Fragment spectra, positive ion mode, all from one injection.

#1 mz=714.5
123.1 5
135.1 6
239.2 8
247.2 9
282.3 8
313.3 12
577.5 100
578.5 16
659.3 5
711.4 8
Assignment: Likely the lipid PE 35:1 (C40H78NO8P, [M+H-H2O]+). (p = 0.75). Retention time: 8.5 min.

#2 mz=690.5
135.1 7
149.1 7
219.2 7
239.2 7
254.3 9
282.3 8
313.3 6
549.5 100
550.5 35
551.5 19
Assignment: Tentatively the lipid PA O-35:2 (C38H73O7P, [M+NH4]+). (p = 0.58). Retention time: 9.7 min.

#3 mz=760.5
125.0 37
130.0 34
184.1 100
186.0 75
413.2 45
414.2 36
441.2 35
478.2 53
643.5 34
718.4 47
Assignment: Tentatively the lipid PC 36:6 (C44H76NO8P, [M+H-H2O]+). Retention time: 9.2 min.

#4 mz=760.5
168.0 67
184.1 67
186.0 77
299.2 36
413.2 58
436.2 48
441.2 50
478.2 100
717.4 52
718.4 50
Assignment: Best ion formula, uncertain: C44H75NO7P+. Retention time: 10.3 min.

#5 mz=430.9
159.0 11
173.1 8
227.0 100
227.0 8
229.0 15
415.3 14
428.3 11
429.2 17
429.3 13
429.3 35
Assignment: Reads as inorganic or metal-containing ion. A better scan would help confirm this. (p = 0.70). Retention time: 10.6 min.

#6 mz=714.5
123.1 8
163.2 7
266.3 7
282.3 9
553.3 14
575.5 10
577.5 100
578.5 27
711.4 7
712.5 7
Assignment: Likely the lipid PE 35:1 (C40H78NO8P, [M+H-H2O]+). (p = 0.75). Retention time: 8.4 min.

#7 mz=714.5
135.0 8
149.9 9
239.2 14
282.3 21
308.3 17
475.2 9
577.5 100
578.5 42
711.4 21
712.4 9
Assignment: Best ion formula, uncertain: C40H77NO7P+. (p = 0.74). Retention time: 8.3 min.

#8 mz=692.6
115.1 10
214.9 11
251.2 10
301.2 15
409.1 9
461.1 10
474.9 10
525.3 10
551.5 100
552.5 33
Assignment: Tentatively the lipid PA O-35:1 (C38H75O7P, [M+NH4]+). (p = 0.58). Retention time: 8.6 min.

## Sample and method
Organism: Pseudomonas
Mass spectrometer: maXis
Preparation in this study: Bacterial cultures extracted with ethyl acetate or methanol; LC-MS on a maXis qTOF.
Extract: ethyl acetate
Study: Pseudomonas Isolates HumanLung CF
MassIVE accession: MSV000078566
